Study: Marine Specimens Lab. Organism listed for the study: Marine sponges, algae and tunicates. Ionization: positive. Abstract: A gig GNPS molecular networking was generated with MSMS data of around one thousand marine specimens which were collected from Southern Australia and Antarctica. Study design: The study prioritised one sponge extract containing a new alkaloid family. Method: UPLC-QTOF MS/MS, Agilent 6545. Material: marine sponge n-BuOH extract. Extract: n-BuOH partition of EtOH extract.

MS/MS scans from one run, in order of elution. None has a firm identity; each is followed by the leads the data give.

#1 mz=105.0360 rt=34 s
msms = [(77.0371, 20), (73.0092, 18, "C3H5S+ loss of CH4O"), (70.9951, 56, "C3H3S+ loss of CH6O"), (67.0442, 12), (65.0401, 36), (59.9306, 18), (59.0691, 12), (56.9414, 13), (54.9468, 13), (51.0230, 100, "C4H3+ loss of H6OS")]
-> Ion formula probably C4H9OS+.
Possible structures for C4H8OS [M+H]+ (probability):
  1-methylthio-2-propanone, CSCC(C)=O (0.27)
  3-Mercapto-2-butanone, CC(=O)C(C)S (0.05)
  none of these (0.68)

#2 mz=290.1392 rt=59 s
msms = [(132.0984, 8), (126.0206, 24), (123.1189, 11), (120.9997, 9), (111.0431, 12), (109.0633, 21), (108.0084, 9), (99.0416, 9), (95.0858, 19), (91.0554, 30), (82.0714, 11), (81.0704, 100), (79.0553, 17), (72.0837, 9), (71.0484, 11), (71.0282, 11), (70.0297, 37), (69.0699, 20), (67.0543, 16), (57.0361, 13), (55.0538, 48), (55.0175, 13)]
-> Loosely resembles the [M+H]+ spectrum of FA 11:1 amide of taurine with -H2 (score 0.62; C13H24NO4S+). Low-mass fragments fit 95.0858 C7H11+, 81.0704 C6H9+, 79.0553 C6H7+, 70.0297 C3H4NO+, 69.0699 C5H9+, 67.0543 C5H7+, 55.0538 C4H7+, 55.0175 C3H3O+.

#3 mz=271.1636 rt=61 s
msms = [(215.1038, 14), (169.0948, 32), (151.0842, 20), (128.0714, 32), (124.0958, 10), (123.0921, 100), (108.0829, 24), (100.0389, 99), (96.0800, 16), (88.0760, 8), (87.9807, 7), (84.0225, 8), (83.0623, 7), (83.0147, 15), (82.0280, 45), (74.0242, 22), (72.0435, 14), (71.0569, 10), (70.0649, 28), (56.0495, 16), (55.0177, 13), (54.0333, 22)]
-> Ranked ion formulas (unconfirmed): C13H23N2O4+ (76% of fragment height). Low-mass fragments fit 123.0921 C7H11N2+, 88.0760 C4H10NO+, 74.0242 C2H4NO2+, 72.0435 C3H6NO+, 70.0649 C4H8N+, 56.0495 C3H6N+, 55.0177 C3H3O+, 54.0333 C3H4N+. Possible markers: 70.0649 (proline immonium).

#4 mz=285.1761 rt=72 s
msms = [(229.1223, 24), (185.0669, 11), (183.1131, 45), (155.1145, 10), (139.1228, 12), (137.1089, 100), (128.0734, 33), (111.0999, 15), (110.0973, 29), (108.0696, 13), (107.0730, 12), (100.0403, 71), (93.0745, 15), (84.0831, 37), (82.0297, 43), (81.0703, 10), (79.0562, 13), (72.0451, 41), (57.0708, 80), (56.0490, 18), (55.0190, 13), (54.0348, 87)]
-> Low-mass fragments fit 139.1228 C8H15N2+, 110.0973 C7H12N+, 82.0297 C4H4NO+, 81.0703 C6H9+, 72.0451 C3H6NO+, 57.0708 C4H9+, 56.0490 C3H6N+, 55.0190 C3H3O+, 54.0348 C3H4N+.

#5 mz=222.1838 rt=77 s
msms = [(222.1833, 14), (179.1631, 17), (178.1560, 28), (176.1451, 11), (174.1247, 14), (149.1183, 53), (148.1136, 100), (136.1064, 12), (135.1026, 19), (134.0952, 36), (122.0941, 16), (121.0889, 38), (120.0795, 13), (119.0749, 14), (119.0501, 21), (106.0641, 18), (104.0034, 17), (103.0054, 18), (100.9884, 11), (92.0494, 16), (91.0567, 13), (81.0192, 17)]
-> Ion formula probably C14H24NO+.

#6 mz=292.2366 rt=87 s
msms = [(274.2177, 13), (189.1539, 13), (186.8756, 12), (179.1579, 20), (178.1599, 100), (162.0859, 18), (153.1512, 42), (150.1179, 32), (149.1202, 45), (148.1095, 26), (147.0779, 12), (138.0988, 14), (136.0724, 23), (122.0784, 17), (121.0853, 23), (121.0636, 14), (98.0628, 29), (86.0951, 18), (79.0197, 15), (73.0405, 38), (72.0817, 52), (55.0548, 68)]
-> Ranked ion formulas (unconfirmed): C17H30N3O+ (50% of fragment height). Low-mass fragments fit 86.0951 C5H12N+, 73.0405 C2H5N2O+, 72.0817 C4H10N+, 55.0548 C4H7+. Possible markers: 86.0951 (leucine or isoleucine immonium).

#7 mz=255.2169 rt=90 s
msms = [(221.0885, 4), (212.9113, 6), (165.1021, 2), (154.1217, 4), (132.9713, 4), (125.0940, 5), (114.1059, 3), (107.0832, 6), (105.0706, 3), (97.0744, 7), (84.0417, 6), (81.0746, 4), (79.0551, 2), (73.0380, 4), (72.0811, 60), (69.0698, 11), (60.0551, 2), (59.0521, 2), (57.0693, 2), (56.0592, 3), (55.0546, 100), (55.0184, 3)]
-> Ranked ion formulas (unconfirmed): C13H27N4O+ (67% of fragment height). Low-mass fragments fit 72.0811 C4H10N+, 55.0546 C4H7+.

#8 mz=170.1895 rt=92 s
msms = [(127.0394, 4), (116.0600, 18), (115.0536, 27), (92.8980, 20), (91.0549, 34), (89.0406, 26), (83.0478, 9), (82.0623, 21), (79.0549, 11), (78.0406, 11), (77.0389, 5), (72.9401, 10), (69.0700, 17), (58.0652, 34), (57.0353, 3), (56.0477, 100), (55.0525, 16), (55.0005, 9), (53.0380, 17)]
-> C11H24N+; most likely C11H23N as [M+H]+. No structure assigned. Much of the strong signal is not assigned to this ion.

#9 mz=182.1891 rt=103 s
msms = [(170.0189, 7), (168.0787, 5), (153.0696, 2), (142.0682, 6), (141.0698, 8), (109.0616, 16), (102.0423, 4), (91.0426, 4), (84.0812, 25, "C5H10N+ loss of C7H14"), (82.0699, 14), (81.0304, 7), (80.0449, 6), (77.0376, 7), (69.0459, 15), (68.0124, 8), (67.0518, 5), (66.0302, 13), (57.0305, 3), (55.0536, 100, "C4H7+"), (54.0417, 16), (53.0398, 13, "C4H5+"), (53.0025, 7)]
-> C12H24N+; most likely C12H23N as [M+H]+. No structure assigned.
Possible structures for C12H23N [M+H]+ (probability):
  Dicyclohexylamine, C1CCC(NC2CCCCC2)CC1 (0.17)
  Leptacline, C1CCC(CN2CCCCC2)CC1 (0.08)
  none of these (0.75)

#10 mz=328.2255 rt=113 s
msms = [(146.0981, 42), (131.1001, 11), (131.0877, 12), (130.0960, 14), (129.0692, 39, "C10H9+"), (123.0820, 17), (120.0803, 45, "C8H10N+"), (109.1037, 12), (105.0721, 34), (95.0856, 35, "C7H11+"), (93.0715, 37), (92.0570, 25), (91.0540, 100, "C7H7+"), (85.0660, 18, "C5H9O+"), (81.0705, 40, "C6H9+"), (79.0545, 30, "C6H7+"), (70.0730, 22), (69.0691, 21, "C5H9+"), (68.0499, 14, "C4H6N+"), (67.0537, 43, "C5H7+"), (56.0473, 19), (55.0532, 22, "C4H7+")]
-> Ion formula probably C21H30NO2+.
Possible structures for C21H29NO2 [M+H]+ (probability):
  Norelgestromin, C#CC1(O)CCC2C3CCC4=CC(=NO)CCC4C3CCC21CC (0.24)
  17-Methylandrosta-2,4-dieno[2,3-d]isoxazol-17beta-ol, CC12Cc3cnoc3C=C1CCC1C2CCC2(C)C1CCC2(C)O (0.09)
  none of these (0.67)

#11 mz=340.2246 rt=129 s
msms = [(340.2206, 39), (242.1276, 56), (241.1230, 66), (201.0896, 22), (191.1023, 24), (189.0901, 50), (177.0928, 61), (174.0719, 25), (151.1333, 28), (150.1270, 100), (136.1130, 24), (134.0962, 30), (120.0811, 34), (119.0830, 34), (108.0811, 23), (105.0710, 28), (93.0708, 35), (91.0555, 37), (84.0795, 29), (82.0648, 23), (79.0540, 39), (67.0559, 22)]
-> Low-mass fragments fit 136.1130 C9H14N+, 134.0962 C9H12N+, 120.0811 C8H10N+, 108.0811 C7H10N+, 93.0708 C7H9+, 84.0795 C5H10N+. Possible markers: 120.0811 (phenylalanine immonium), 84.0795 (lysine or pipecolate immonium).

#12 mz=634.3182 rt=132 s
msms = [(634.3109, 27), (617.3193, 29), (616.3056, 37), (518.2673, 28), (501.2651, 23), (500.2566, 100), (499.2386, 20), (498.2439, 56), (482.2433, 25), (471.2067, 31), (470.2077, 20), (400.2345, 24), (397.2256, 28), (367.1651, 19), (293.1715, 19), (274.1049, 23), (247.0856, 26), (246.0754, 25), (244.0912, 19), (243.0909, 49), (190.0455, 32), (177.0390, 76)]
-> Ranked ion formulas (unconfirmed): C33H48NO11+ (96% of fragment height). Neutral losses: H2O to 616.3056.

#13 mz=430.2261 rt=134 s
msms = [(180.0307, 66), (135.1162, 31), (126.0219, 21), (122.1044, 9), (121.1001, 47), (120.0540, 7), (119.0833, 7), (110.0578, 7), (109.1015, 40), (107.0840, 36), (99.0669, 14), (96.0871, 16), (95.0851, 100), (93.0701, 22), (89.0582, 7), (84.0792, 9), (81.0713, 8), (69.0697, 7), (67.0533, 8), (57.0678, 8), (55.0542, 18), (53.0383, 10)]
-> Low-mass fragments fit 109.1015 C8H13+, 93.0701 C7H9+, 89.0582 C4H9O2+, 84.0792 C5H10N+, 81.0713 C6H9+, 69.0697 C5H9+, 55.0542 C4H7+.

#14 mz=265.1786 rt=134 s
msms = [(228.1560, 16), (175.1057, 21), (163.1105, 18, "C11H15O+"), (147.1154, 15, "C11H15+"), (135.1221, 26), (134.0997, 29), (121.1002, 34, "C9H13+"), (109.1020, 24, "C8H13+"), (109.0655, 26, "C7H9O+"), (107.0878, 39), (105.0708, 16, "C8H9+"), (95.0856, 19, "C7H11+"), (93.0702, 100, "C7H9+"), (91.0535, 61, "C7H7+"), (83.0494, 61, "C5H7O+"), (81.0685, 20, "C6H9+"), (79.0544, 26, "C6H7+"), (78.0411, 18), (69.0702, 18, "C5H9+"), (67.0532, 45, "C5H7+"), (55.0527, 40, "C4H7+"), (53.0355, 36)]
-> C16H25O3+; most likely C16H24O3 as [M+H]+. No structure assigned.

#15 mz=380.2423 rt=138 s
msms = [(198.0953, 6), (143.0796, 5), (135.1172, 14, "C10H15+"), (130.0515, 7), (123.1172, 9, "C9H15+"), (122.1077, 6), (121.1008, 54, "C9H13+"), (117.0690, 7, "C9H9+"), (110.1037, 8), (109.1025, 20, "C8H13+"), (107.0855, 38, "C8H11+"), (96.0905, 16), (95.0854, 100, "C7H11+"), (93.0697, 10, "C7H9+"), (83.0864, 10, "C6H11+"), (81.0705, 6, "C6H9+"), (80.0568, 6), (79.0546, 20, "C6H7+"), (70.0713, 5), (69.0700, 9, "C5H9+"), (67.0530, 14, "C5H7+"), (55.0539, 5, "C4H7+")]
-> Ion formula probably C21H34NO5+.

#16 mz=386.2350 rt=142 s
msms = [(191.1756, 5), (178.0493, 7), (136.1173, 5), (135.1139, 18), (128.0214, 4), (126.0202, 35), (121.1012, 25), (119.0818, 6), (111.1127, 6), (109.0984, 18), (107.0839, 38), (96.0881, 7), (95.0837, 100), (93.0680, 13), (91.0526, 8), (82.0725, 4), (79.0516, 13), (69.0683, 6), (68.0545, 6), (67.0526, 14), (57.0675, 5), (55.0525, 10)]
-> Low-mass fragments fit 121.1012 C9H13+, 69.0683 C5H9+.

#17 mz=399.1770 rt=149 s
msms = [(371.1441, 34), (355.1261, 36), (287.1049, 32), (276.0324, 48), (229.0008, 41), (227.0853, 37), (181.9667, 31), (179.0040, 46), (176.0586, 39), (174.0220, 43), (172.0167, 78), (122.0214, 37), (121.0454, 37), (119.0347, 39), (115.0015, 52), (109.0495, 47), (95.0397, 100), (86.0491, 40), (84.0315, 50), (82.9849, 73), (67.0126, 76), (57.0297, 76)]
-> Neutral losses: C2H4 to 371.1441. Low-mass fragments fit 115.0015 C4H3O4+.

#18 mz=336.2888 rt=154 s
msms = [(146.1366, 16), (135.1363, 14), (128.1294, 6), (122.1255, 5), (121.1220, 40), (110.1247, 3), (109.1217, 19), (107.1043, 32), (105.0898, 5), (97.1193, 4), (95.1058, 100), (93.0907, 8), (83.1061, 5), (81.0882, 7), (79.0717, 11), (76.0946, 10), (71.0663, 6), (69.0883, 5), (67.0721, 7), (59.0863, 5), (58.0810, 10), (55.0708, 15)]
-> Ion formula probably C21H38NO2+. Much of the strong signal is not assigned to this ion.

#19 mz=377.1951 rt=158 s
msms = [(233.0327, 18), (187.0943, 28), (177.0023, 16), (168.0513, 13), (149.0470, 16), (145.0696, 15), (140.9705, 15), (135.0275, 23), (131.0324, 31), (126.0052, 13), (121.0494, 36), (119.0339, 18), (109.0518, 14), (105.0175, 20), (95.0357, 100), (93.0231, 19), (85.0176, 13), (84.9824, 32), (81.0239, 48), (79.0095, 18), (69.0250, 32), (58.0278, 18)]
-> Low-mass fragments fit 105.0175 C3H5O4+, 58.0278 C2H4NO+.

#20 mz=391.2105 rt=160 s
msms = [(205.1612, 23), (190.1333, 16), (188.1510, 15), (187.1487, 32, "C14H19+"), (184.1174, 18), (149.0943, 42), (141.0195, 34, "C6H5O4+"), (135.1193, 19), (135.0803, 48, "C9H11O+"), (123.1185, 19), (123.0791, 26, "C8H11O+"), (121.1007, 100, "C9H13+"), (119.0867, 30, "C9H11+"), (109.0993, 35), (109.0687, 32), (107.0876, 46), (95.0860, 73, "C7H11+"), (93.0684, 43, "C7H9+"), (83.0490, 70, "C5H7O+"), (81.0691, 56, "C6H9+"), (57.0694, 20, "C4H9+"), (55.0172, 22, "C3H3O+")]
-> Ion formula probably C22H31O6+.

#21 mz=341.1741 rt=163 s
msms = [(276.1099, 33), (265.1206, 27, "C18H17O2+ loss of C3H8O2"), (249.1275, 33, "C18H17O+ loss of C3H8O3"), (248.1192, 26), (247.1088, 25), (231.1171, 29, "C18H15+"), (221.1327, 24, "C17H17+"), (220.1252, 49), (219.1159, 21, "C17H15+"), (209.0954, 25, "C15H13O+"), (196.1246, 100), (195.1192, 24), (183.1141, 43), (171.1162, 28, "C13H15+"), (159.1183, 23), (157.1068, 26), (156.0921, 31), (119.0843, 23, "C9H11+"), (113.0238, 45, "C5H5O3+"), (93.0709, 34, "C7H9+"), (85.0293, 52, "C4H5O2+"), (68.9971, 64, "C3HO2+")]
-> Ion formula probably C21H25O4+.

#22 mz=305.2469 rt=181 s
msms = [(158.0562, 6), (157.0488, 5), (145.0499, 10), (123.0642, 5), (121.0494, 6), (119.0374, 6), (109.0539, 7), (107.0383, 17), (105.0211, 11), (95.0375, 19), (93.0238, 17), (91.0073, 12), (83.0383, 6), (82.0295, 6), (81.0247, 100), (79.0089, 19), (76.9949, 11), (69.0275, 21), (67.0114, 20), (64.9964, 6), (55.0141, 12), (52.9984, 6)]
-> Ion formula probably C18H34NaO2+. Another ion of the same compound would help confirm this. Much of the strong signal is not assigned to this ion.
